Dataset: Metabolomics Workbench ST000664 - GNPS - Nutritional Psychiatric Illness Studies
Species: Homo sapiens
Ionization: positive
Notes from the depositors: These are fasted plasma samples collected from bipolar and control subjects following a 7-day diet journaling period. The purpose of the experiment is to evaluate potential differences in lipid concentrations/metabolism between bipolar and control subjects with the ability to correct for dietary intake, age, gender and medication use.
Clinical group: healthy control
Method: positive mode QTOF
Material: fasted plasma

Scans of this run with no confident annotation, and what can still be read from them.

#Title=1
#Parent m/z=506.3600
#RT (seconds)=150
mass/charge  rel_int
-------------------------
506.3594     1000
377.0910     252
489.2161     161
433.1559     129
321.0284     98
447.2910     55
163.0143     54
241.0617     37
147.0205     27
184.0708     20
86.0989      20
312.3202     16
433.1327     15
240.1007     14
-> Ion formula probably C26H53NO6P+.

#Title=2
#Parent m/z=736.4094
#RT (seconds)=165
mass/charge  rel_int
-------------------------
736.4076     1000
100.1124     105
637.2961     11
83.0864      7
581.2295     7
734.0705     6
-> Formula candidates: C35H62NO15+ (89% of fragment height). Small ions: 100.1124 C6H14N+, 83.0864 C6H11+.

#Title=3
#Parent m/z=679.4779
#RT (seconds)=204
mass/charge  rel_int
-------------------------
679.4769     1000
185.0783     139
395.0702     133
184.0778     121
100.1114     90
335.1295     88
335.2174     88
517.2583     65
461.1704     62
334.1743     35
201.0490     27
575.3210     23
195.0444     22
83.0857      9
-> Small ions: 100.1114 C6H14N+, 83.0857 C6H11+.

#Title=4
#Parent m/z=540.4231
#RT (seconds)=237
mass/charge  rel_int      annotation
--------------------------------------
523.4012     1000         C31H55O6+
327.1999     979
133.0871     280
253.1075     232          C13H17O5+
165.1000     187
89.0606      177
104.1059     170
191.1089     144
177.1170     120
177.1045     111
480.2640     46
-> Ion formula probably C31H58NO6+. This spectrum alone may not be enough to confirm it.

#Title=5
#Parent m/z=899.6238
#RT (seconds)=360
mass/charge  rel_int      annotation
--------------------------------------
705.5773     1000
704.5787     329
184.0731     222          C5H15NO4P+
185.0800     70
703.5892     43
703.5620     41
-> Ion formula probably C52H88N2O8P+.

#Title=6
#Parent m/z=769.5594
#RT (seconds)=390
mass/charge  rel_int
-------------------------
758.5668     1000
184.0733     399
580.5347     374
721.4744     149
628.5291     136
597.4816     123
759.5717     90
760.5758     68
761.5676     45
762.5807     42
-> Ion formula probably C41H83KN2O6P+. Another ion of the same compound would help confirm this.

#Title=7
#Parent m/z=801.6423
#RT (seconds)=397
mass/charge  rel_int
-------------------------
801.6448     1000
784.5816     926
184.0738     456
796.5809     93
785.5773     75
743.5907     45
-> Ion formula probably C45H90N2O7P+.

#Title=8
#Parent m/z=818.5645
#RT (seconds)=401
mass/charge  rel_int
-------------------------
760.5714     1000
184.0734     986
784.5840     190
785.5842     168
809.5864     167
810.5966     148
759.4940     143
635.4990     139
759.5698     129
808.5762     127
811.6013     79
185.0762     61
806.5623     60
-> Precursor loses H2S to 784.5840, C3H9N to 759.4940.

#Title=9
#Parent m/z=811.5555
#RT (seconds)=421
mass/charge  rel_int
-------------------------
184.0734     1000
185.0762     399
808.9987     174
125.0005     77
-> Ion formula probably C42H81N2NaO9P+. Another ion of the same compound would help confirm this.

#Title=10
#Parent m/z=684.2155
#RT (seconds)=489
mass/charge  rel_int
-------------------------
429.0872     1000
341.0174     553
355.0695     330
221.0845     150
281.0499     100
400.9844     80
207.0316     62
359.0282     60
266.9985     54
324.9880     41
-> Likely siloxane background ion.

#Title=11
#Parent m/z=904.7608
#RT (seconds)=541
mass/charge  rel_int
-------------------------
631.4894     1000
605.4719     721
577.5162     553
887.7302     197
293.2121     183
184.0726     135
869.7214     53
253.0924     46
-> The ion is C55H102NO8+.

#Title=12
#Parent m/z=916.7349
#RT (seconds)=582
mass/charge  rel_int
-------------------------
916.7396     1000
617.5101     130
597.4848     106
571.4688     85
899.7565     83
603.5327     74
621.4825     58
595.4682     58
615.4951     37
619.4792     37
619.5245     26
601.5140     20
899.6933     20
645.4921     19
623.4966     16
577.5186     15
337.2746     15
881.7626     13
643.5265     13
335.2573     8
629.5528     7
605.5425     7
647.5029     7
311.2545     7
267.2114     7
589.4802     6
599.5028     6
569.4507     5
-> The ion is C59H98NO6+. A better scan would help confirm this.

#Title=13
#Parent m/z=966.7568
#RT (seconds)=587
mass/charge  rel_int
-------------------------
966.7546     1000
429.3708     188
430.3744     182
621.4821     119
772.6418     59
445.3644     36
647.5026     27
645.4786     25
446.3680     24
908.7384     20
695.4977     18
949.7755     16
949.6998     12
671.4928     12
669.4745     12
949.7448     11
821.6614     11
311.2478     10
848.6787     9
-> Ion formula probably C63H100NO6+. A better scan would help confirm this.

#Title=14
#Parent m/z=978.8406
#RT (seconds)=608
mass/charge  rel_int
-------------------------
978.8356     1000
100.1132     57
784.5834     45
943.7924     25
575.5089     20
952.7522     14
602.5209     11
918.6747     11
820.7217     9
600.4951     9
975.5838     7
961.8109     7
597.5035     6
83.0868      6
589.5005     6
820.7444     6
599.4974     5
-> Small ions: 100.1132 C6H14N+, 83.0868 C6H11+.

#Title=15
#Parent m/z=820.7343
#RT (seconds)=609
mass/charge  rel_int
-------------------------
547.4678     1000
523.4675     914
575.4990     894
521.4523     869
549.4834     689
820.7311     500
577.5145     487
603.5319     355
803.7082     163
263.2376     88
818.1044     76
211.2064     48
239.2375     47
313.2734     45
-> The ion is C51H98NO6+. A better scan would help confirm this.

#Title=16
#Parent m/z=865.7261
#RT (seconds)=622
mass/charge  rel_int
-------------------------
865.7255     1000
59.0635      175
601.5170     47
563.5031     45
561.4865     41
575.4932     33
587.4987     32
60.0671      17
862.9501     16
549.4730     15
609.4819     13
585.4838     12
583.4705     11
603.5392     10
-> The ion is C54H98NaO6+. Another ion of the same compound would help confirm this.

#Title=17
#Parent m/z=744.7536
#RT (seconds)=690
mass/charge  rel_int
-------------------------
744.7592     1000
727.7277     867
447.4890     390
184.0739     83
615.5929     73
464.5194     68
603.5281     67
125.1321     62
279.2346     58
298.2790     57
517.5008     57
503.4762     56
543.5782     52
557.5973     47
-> Likely formula C50H94O2 ([M+NH4]+, ion C50H98NO2+).

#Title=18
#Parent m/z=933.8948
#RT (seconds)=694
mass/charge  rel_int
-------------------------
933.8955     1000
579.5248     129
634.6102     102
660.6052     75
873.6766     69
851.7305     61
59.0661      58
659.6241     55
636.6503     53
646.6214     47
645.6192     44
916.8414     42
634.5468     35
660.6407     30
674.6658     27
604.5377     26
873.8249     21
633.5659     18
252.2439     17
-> Ion formula probably C59H117N2O5+. Another ion of the same compound would help confirm this.

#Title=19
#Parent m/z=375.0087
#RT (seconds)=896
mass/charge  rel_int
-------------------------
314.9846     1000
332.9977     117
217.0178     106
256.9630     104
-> Likely inorganic or metal-containing ion.

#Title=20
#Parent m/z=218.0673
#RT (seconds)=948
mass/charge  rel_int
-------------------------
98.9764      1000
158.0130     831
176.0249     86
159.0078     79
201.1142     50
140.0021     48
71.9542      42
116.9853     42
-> Likely calcium adduct ion: CaC5H17NO4Na+.
